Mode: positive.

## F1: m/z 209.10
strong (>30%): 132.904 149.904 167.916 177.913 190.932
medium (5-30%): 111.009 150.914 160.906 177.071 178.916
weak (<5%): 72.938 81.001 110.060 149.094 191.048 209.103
Likely inorganic or metal-containing ion. The spectrum may be mixed. RT 4.8 min.

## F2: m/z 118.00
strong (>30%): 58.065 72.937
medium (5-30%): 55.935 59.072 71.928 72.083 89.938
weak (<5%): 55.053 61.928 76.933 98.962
Likely inorganic or metal-containing ion. RT 4.8 min.

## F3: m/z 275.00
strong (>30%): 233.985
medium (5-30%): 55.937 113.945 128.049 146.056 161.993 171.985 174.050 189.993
Likely inorganic or metal-containing ion. A better scan would help confirm this. RT 4.9 min.

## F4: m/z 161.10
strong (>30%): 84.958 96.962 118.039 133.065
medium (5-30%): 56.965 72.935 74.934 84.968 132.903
Likely inorganic or metal-containing ion. A better scan would help confirm this. RT 4.9 min.

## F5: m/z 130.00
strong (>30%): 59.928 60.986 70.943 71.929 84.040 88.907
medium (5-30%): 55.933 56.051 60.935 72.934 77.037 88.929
Likely inorganic or metal-containing ion. RT 4.8 min.

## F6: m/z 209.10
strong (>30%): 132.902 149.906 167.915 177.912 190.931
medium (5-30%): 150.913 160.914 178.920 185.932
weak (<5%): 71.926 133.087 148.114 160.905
Likely inorganic or metal-containing ion. RT 4.9 min.

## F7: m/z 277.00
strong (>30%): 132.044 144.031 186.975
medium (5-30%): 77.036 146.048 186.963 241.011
Likely inorganic or metal-containing ion. A better scan would help confirm this. RT 4.8 min.

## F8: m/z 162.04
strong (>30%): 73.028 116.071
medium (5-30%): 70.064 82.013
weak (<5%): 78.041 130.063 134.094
Fragments with one fitting formula: 73.028 C3H5O2+. Formula: undetermined. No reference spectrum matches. RT 4.9 min.

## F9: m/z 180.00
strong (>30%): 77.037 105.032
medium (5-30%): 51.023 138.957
Likely inorganic or metal-containing ion. A better scan would help confirm this. RT 4.8 min.

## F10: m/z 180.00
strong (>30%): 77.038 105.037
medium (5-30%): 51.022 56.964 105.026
Likely inorganic or metal-containing ion. A better scan would help confirm this. RT 4.9 min.

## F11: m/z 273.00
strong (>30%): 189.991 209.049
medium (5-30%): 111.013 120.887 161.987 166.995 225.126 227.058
Likely inorganic or metal-containing ion. A better scan would help confirm this. RT 4.8 min.

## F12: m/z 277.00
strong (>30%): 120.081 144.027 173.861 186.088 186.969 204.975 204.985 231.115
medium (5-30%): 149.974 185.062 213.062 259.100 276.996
Likely inorganic or metal-containing ion. A better scan would help confirm this. RT 4.9 min.

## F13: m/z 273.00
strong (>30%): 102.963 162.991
Likely inorganic or metal-containing ion. A better scan would help confirm this. RT 4.9 min.

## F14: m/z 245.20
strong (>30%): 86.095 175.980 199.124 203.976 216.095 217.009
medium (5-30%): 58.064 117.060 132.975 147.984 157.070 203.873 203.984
Likely inorganic or metal-containing ion. A better scan would help confirm this. RT 4.9 min.

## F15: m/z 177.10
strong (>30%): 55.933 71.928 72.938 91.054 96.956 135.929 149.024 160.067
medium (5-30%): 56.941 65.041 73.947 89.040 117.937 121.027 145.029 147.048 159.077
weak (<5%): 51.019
Formula: undetermined. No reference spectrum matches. RT 4.9 min.

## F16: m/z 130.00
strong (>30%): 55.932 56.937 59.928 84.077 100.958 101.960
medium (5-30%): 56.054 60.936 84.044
Likely inorganic or metal-containing ion. RT 4.9 min.

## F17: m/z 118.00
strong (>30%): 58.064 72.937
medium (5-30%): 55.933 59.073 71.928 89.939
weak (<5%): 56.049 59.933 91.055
Likely inorganic or metal-containing ion. RT 4.9 min.

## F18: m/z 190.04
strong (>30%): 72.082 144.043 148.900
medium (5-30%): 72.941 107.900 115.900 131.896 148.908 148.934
Likely inorganic or metal-containing ion. A better scan would help confirm this. RT 4.9 min.

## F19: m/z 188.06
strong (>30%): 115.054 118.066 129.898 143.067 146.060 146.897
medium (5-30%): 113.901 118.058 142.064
Likely inorganic or metal-containing ion. A better scan would help confirm this. RT 4.9 min.

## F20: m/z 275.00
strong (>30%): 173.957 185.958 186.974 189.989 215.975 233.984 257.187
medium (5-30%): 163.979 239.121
Likely inorganic or metal-containing ion. A better scan would help confirm this. RT 4.8 min.

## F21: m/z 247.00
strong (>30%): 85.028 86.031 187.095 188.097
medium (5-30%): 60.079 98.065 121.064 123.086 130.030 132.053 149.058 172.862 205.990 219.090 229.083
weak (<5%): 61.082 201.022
Likely inorganic or metal-containing ion. A better scan would help confirm this. RT 4.9 min.

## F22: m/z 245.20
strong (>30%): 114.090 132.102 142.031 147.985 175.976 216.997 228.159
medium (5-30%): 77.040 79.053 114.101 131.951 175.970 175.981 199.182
Likely inorganic or metal-containing ion. A better scan would help confirm this. RT 4.8 min.

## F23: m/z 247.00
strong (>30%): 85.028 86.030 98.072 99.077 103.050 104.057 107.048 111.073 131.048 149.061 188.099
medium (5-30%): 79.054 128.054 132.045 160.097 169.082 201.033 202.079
Likely inorganic or metal-containing ion. A better scan would help confirm this. RT 4.8 min.

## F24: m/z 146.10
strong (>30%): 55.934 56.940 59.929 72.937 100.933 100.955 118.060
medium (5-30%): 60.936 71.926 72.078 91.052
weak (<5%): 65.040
Likely inorganic or metal-containing ion. RT 4.9 min.

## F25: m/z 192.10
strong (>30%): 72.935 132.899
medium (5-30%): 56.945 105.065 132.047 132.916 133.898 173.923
Likely inorganic or metal-containing ion. A better scan would help confirm this. RT 4.9 min.

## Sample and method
Sample origin: Mus musculus
Instrument: ABI Sciex 5600 TripleTOF
Preparation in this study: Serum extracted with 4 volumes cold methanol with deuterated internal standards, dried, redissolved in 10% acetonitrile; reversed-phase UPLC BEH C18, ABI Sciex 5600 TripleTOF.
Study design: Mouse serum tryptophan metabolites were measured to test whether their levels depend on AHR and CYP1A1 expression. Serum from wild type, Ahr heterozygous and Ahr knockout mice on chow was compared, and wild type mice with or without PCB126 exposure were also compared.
Genotype: wild type
Treatment: none (chow diet)
Material: serum
Sample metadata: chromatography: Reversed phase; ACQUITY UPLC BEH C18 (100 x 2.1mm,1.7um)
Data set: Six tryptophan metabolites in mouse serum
